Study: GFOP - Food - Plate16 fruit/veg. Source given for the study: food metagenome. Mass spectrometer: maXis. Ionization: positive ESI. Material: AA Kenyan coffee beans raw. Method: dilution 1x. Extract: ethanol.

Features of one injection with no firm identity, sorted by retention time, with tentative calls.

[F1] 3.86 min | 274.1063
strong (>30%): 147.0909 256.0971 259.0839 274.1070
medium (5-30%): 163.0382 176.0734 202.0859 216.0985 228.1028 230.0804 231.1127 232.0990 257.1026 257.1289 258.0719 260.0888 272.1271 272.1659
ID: Precursor loses H2O to 256.0971.

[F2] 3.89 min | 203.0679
strong (>30%): 115.0550 [C9H7+ (CH5NaO3 lost)] 116.0627 [C9H8+•] 117.0693 [C9H9+ (CH3NaO3 lost)] 144.0578 [C10H8O+•] 145.0637 161.0608 162.0668 [C10H10O2+•] 163.0754 [C10H11O2+ (HNaO lost)] 190.0618
medium (5-30%): 132.0450 141.0705 146.0633 147.0444 [C9H7O2+ (CH5NaO lost)] 155.0600 157.0741 159.0534 169.0661 187.0777
ID: C10H12NaO3+; most likely C10H12O3 as [M+Na]+. No structure assigned. Another ion of the same compound would help confirm this.

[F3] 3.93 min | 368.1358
strong (>30%): 145.0274 177.0544 [C10H9O3+]
medium (5-30%): 137.0605 [C8H9O2+] 149.0626 163.0402 178.0592 190.0893 285.0971 296.1311 351.1073 352.1165 366.1374 366.1734
weak (<5%): 136.0756 [C8H10NO+] 195.0677 266.1450 287.0480 297.1207
ID: Tentative composition C18H18N5O4+.

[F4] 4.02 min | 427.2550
strong (>30%): 86.0976 197.1285 [C10H17N2O2+] 203.1387 [C9H19N2O3+]
medium (5-30%): 84.0457 87.1011 157.1340 [C8H17N2O+] 177.0593 185.1281 [C9H17N2O2+] 198.1317 199.1798 [C11H23N2O+] 204.1413 225.1226 [C11H17N2O3+] 425.1745
weak (<5%): 129.0670 145.0313 183.1510 410.2359 425.1394
ID: Tentative composition C20H35N4O6+. This spectrum alone may not be enough to confirm it.

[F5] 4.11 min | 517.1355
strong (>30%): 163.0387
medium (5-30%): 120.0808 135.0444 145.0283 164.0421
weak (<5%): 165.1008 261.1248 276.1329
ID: Low-mass fragments fit 120.0808 C8H10N+. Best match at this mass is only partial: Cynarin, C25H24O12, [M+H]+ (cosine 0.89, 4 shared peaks).

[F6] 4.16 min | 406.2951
strong (>30%): 189.1269 [C13H17O+] 271.2054 [C19H27O+] 406.2940 [C24H40NO4+ (precursor)]
medium (5-30%): 131.0850 [C10H11+] 145.1008 [C11H13+] 147.1175 [C11H15+] 157.1005 [C12H13+] 171.1155 175.1104 201.1275 [C14H17O+] 207.1380 [C13H19O2+] 213.1636 [C16H21+] 227.1795 [C17H23+] 245.1884 253.1945 272.2078 289.2155 [C19H29O2+] 361.2359
ID: Tentative composition C24H40NO4+.

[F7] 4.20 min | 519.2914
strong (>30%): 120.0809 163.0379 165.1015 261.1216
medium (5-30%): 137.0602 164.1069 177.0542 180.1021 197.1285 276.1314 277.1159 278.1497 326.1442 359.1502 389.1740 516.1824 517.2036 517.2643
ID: Low-mass fragments fit 164.1069 C10H14NO+, 137.0602 C8H9O2+, 120.0809 C8H10N+. Often a marker: 120.0809 (phenylalanine immonium); isomers are possible.

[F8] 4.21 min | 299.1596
strong (>30%): 86.0975 116.0703 [C5H10NO2+] 156.1021 [C8H14NO2+]
medium (5-30%): 70.0675 105.0715 117.0717 119.0863 [C9H11+] 129.0699 [C10H9+] 140.1443 [C9H18N+] 143.0863 [C11H11+] 145.1001 146.0611 [C9H8NO+] 157.1026 187.0875 [C11H11N2O+] 211.1491 239.1775 285.1847 297.1515
ID: Tentative composition C14H23N2O5+. Class: Carboxylic acids and derivatives.

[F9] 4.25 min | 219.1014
strong (>30%): 159.0815 [C11H11O+ (C2H4O2 lost)] 161.0602 [C10H9O2+ (C3H6O lost)] 177.0879 189.0564 204.0782 [C12H12O3+•] 219.1022 [C13H15O3+ (precursor)]
medium (5-30%): 115.0528 129.0689 130.0774 [C10H10+•] 131.0851 [C10H11+ (C3H4O3 lost)] 137.0712 143.0482 144.0568 [C10H8O+•] 157.0656 [C11H9O+ (C2H6O2 lost)] 158.0726 [C11H10O+•] 162.0644 175.0747 [C11H11O2+ (C2H4O lost)] 176.0795
ID: C13H15O3+; most likely C13H16O4 as [M+H-H2O]+. No structure assigned. A better scan would help confirm this.
Possible structures for C13H16O4 [M+H-H2O]+ (probability): COc1cc(C2OCC3COCC32)ccc1O, p=0.36; COc1cc(C23COCC2COC3)ccc1O, p=0.13; other, p=0.51

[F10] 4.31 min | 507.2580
strong (>30%): 127.0395 [C6H7O3+] 187.0606 [C8H11O5+] 205.0709 [C8H13O6+] 211.1477 [C16H19+] 229.1227 [C15H17O2+] 285.1842 [C19H25O2+] 505.2412
medium (5-30%): 85.0295 109.0290 [C6H5O2+] 145.0486 152.1082 163.0386 [C9H7O3+] 189.0544 [C11H9O3+] 239.1420 239.1802 [C18H23+] 257.1526 286.1875 505.3030
ID: C27H39O9+; most likely C27H38O9 as [M+H]+. No structure assigned.

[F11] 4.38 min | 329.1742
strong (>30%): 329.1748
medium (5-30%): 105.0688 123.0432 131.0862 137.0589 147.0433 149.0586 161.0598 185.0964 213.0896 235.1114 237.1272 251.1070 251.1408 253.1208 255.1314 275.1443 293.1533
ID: Precursor loses 2 H2O to 293.1533. Low-mass fragments fit 131.0862 C10H11+.

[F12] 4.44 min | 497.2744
strong (>30%): 253.1950 [C19H25+] 271.2055 [C19H27O+] 299.1997 [C20H27O2+]
medium (5-30%): 145.1000 163.0385 [C9H7O3+] 163.1124 [C11H15O+] 219.1396 254.1989 272.2084 281.1903 300.2036 317.2106 [C20H29O3+] 495.2070
weak (<5%): 109.1008 [C8H13+] 173.1330 [C13H17+] 197.1310 211.1469 494.1786
ID: C26H41O9+; most likely C26H40O9 as [M+H]+. No structure assigned. Class: Prenol lipids.

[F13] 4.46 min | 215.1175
strong (>30%): 105.0705 [C8H9+] 111.0556 [C5H7N2O+]
medium (5-30%): 103.0557 137.0636 144.0550 144.0797 147.0650 154.0675 155.0627 170.0625 170.0945 172.0783 173.0832 190.0892 198.0547 199.0668 200.0711 215.1175 [C13H15N2O+ (precursor)]
ID: Tentative composition C13H15N2O+. This spectrum alone may not be enough to confirm it.

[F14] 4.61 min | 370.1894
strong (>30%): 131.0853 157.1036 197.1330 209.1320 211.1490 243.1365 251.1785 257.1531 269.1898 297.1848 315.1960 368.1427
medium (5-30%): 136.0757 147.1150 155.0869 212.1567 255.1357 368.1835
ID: Low-mass fragments fit 136.0757 C8H10NO+, 131.0853 C10H11+. Often a marker: 136.0757 (tyrosine immonium); isomers are possible.

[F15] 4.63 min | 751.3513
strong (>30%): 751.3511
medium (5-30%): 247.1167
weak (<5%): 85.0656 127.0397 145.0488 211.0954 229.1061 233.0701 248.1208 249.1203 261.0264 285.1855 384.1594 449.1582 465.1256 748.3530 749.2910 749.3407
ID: Low-mass fragments fit 127.0397 C6H7O3+, 85.0656 C5H9O+.

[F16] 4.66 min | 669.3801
strong (>30%): 86.0971 [C5H12N+] 312.1212 397.2082 425.2049 538.2890 622.0279
medium (5-30%): 163.0382 [C9H7O3+] 177.0548 [C10H9O3+] 245.1865 [C12H25N2O3+] 284.1235 [C12H18N3O5+] 398.2116 426.2115 [C21H32NO8+] 623.0338 666.2372 666.2822 667.1878 667.2575 667.3031
ID: C31H53N6O10+; most likely C31H52N6O10 as [M+H]+. No structure assigned.

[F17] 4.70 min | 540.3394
strong (>30%): 86.0975 245.1854 [C12H25N2O3+] 296.1610 [C14H22N3O4+]
medium (5-30%): 87.1006 132.1028 [C6H14NO2+] 155.0811 [C7H11N2O2+] 183.0757 [C8H11N2O3+] 199.1803 [C11H23N2O+] 227.1757 [C12H23N2O2+] 246.1896 268.1643 297.1641 381.2499 [C19H33N4O4+] 382.2513 409.2440 [C20H33N4O5+]
weak (<5%): 177.0549 269.1661 410.2519
ID: C26H46N5O7+; most likely C26H45N5O7 as [M+H]+. No structure assigned. Class: Polypeptides.

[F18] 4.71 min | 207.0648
strong (>30%): 119.0483 [C8H7O+ (C3H4O3 lost)] 133.0637 161.0593 [C10H9O2+ (CH2O2 lost)] 207.0647 [C11H11O4+ (precursor)]
medium (5-30%): 79.0564 91.0539 [C7H7+] 105.0449 105.0717 107.0480 120.0511 134.0686 135.0437 [C8H7O2+ (C3H4O2 lost)] 137.0589 [C8H9O2+ (C3H2O2 lost)] 146.0367 [C9H6O2+•] 162.0653 163.0397 [C9H7O3+ (C2H4O lost)] 164.0455 165.0529
ID: Tentative composition C11H11O4+. This spectrum alone may not be enough to confirm it.

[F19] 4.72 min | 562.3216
strong (>30%): 449.2376 [C20H34N4NaO6+] 562.3217 [C26H45N5NaO7+ (precursor)]
medium (5-30%): 163.0376 226.1200 [C13H17NNaO+] 336.1523 337.1564 403.2387 450.2410 560.1969 560.2451
weak (<5%): 120.0795 137.0703 [C7H9N2O+] 191.0784 267.1330 290.1555 451.2440 559.2041 559.2546
ID: C26H45N5NaO7+; most likely C26H45N5O7 as [M+Na]+. No structure assigned. Class: Polypeptides. Another ion of the same compound would help confirm this.

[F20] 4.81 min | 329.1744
strong (>30%): 137.0594 [C8H9O2+] 329.1743 [C20H25O4+ (precursor)]
medium (5-30%): 123.0449 [C7H7O2+] 131.0849 [C10H11+] 145.1016 [C11H13+] 147.0811 [C10H11O+] 157.1013 [C12H13+] 161.0596 [C10H9O2+] 213.0913 [C14H13O2+] 233.0958 [C17H13O+ (C3H12O3 lost)] 235.1120 [C17H15O+ (C3H10O3 lost)] 237.1280 [C17H17O+ (C3H8O3 lost)] 249.1263 251.1067 [C17H15O2+ (C3H10O2 lost)] 251.1422 [C18H19O+ (C2H6O3 lost)] 253.1206 267.1375 [C18H19O2+ (C2H6O2 lost)] 293.1538 [C20H21O2+ (2 H2O lost)]
ID: C20H25O4+; most likely C20H24O4 as [M+H]+. No structure assigned.

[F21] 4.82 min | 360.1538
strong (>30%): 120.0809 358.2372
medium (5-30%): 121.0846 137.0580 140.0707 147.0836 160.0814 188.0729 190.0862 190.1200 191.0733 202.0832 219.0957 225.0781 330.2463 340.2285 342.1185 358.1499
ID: Low-mass fragments fit 140.0707 C7H10NO2+, 120.0809 C8H10N+. Often a marker: 120.0809 (phenylalanine immonium); isomers are possible.

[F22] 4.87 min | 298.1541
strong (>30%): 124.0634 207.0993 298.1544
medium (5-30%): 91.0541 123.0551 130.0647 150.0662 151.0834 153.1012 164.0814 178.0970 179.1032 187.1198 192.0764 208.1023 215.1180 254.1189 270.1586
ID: Precursor loses CO to 270.1586. Low-mass fragments fit 130.0647 C9H8N+, 91.0541 C7H7+.

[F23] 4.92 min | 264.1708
strong (>30%): 151.0858 [C8H11N2O+] 208.1079 [C10H14N3O2+ (C4H8 lost)] 264.1698 [C14H22N3O2+ (precursor)]
medium (5-30%): 97.0773 113.0707 [C5H9N2O+] 124.1101 150.0646 164.0796 166.0962 168.1125 [C8H14N3O+ (C6H8O lost)] 178.0957 180.1136 [C9H14N3O+ (C5H8O lost)] 181.1317 192.0774 [C9H10N3O2+ (C5H12 lost)] 206.0910 207.0993 209.1121 236.1743
ID: Tentative composition C14H22N3O2+.

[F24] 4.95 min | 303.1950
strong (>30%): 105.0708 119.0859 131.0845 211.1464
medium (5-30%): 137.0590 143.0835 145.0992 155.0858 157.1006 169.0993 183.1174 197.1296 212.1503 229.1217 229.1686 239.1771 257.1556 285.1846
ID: Precursor loses H2O to 285.1846. Low-mass fragments fit 157.1006 C12H13+, 155.0858 C12H11+, 119.0859 C9H11+.

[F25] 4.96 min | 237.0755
strong (>30%): 155.0340 [C7H7O4+ (C5H6O lost)]
medium (5-30%): 95.0529 113.0246 127.0379 137.0256 194.1164 207.0620 220.0746 235.0957
weak (<5%): 105.0716 136.1115 147.0853 150.0833 177.0894 225.0783
ID: Tentative composition C12H13O5+. Another ion of the same compound would help confirm this.
